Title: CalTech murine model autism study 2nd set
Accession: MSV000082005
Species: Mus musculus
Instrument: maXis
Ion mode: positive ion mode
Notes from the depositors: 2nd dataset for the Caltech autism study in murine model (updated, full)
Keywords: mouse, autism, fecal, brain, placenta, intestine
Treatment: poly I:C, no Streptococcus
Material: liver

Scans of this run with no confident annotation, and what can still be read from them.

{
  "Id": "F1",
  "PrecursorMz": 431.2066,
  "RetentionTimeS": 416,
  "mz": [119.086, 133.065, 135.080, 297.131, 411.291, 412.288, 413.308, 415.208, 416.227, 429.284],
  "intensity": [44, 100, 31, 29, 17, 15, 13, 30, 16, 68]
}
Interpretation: Tentative composition C24H31O7+.

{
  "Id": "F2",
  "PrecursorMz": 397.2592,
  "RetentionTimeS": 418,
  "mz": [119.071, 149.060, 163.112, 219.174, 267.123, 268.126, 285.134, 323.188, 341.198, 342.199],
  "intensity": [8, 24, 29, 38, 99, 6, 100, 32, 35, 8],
  "label": ["C5H11O3+", "C9H9O2+", "C11H15O+", "C15H23O+", "C14H19O5+", "", "C14H21O6+", "C18H27O5+", "C18H29O6+", ""]
}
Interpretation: Tentatively CC(C)(C)c1cc(CCC(=O)OCC(CO)(CO)CO)cc(C(C)(C)C)c1O or a related isomer (C22H36O6, [M+H]+).
Structure candidates for C22H36O6 [M+H]+, most likely first: CC(C)(C)c1cc(CCC(=O)OCC(CO)(CO)CO)cc(C(C)(C)C)c1O: 45%; other: 55%

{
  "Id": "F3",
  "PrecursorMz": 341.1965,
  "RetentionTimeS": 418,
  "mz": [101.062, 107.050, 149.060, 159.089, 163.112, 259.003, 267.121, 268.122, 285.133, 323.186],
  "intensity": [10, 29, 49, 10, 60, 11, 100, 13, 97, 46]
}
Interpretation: Mass differences fit H2O to 323.186, C4H8 to 285.133. By mass alone: 107.050 C7H7O+.

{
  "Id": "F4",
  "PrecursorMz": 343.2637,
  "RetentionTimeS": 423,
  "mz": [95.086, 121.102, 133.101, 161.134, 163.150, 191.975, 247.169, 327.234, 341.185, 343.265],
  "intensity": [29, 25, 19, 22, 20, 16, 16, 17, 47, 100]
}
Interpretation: Tentative composition C23H35O2+.

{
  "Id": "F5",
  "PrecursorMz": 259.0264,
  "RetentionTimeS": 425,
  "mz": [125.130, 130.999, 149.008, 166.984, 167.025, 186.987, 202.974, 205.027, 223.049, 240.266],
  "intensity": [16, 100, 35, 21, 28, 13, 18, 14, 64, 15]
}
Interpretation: Likely iron adduct ion: FeC9H15O5+. This scan alone may not settle the call.

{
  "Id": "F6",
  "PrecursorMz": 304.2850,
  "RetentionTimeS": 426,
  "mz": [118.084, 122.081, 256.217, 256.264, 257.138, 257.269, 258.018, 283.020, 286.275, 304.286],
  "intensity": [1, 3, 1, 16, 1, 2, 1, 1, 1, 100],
  "label": ["", "C4H12NO3+", "", "C16H34NO+", "", "", "", "", "C17H36NO2+", "precursor"]
}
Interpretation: Ion formula C17H38NO3+; adduct and structure open. This scan alone may not settle the call.

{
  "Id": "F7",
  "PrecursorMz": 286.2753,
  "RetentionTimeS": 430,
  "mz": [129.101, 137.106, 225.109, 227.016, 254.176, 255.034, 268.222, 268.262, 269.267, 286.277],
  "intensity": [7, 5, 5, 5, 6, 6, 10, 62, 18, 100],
  "label": ["", "", "", "", "", "", "", "C17H34NO+", "", "precursor"]
}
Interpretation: Ion C17H36NO2+, likely [M+H]+ of C17H35NO2; structure open.

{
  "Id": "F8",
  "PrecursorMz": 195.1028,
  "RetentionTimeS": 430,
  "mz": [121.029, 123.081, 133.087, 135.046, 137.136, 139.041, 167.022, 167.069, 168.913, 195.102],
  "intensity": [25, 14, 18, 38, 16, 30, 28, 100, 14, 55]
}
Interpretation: Tentative composition C11H15O3+.

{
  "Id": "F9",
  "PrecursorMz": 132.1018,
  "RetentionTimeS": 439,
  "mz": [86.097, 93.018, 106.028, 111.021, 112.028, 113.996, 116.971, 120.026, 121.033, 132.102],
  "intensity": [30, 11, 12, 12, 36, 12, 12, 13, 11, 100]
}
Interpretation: Ion C6H14NO2+, likely [M+H]+ of C6H13NO2; structure open.

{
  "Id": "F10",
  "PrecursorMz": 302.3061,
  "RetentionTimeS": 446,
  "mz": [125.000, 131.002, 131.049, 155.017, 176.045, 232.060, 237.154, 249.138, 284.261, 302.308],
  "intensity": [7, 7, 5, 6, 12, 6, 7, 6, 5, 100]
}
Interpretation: Tentative composition C18H40NO2+.

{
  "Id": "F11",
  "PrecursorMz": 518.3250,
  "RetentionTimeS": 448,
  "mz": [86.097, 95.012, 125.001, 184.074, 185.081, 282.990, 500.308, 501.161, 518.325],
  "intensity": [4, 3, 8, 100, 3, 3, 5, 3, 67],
  "label": ["", "", "C2H6O4P+", "C5H15NO4P+", "", "", "", "", "precursor"]
}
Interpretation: Likely the lipid LPC 18:3 (C26H48NO7P, [M+H]+).

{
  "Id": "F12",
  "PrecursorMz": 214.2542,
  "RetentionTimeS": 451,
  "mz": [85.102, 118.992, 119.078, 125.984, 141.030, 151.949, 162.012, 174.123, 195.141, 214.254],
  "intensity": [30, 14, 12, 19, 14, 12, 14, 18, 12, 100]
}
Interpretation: Tentative composition C14H32N+. Much of the strong signal is not assigned to this ion.

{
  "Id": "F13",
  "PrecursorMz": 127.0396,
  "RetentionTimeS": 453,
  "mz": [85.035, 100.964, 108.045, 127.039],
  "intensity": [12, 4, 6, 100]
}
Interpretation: Tentative composition C6H7O3+. This scan alone may not settle the call.

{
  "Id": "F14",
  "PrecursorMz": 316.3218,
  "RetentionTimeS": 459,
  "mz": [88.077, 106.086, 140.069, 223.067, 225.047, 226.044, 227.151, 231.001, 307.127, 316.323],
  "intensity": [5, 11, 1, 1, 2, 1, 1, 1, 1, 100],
  "label": ["C4H10NO+", "C4H12NO2+", "", "", "", "", "", "", "", "precursor"]
}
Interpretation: Tentative composition C19H42NO2+.
Structure candidates, most likely first: FA 19:0, CCCCCCCCCCCCCCCCCCC(=O)O as [M+NH4]+: 21%; Methyl stearate, CCCCCCCCCCCCCCCCCC(=O)OC as [M+NH4]+: 11%; 2-[2-hydroxyethyl(pentadecyl)amino]ethanol, CCCCCCCCCCCCCCCN(CCO)CCO as [M+H]+: 8%; other: 60%

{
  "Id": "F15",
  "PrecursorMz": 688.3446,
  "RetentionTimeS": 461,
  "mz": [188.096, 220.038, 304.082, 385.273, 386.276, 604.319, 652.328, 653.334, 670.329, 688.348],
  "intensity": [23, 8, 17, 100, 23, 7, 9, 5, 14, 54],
  "label": ["", "", "", "", "", "", "C33H51NO10P+", "", "", "precursor"]
}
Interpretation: Tentatively CCC=CCC=CCC=CCC=CCC=CCC=CCCC(=O)OC(CO)COP(=O)(O)OCCNCC1(O)OCC(O)C(O)C1O or a related isomer (C33H54NO12P, [M+H]+). This scan alone may not settle the call.
Structure candidates for C33H54NO12P [M+H]+, most likely first: CCC=CCC=CCC=CCC=CCC=CCC=CCCC(=O)OC(CO)COP(=O)(O)OCCNCC1(O)OCC(O)C(O)C1O: 27%; CCC=CCC=CCC=CCC=CCC=CCC=CCCC(=O)OCC(O)COP(=O)(O)OCCNCC1(O)OCC(O)C(O)C1O: 24%; other: 49%
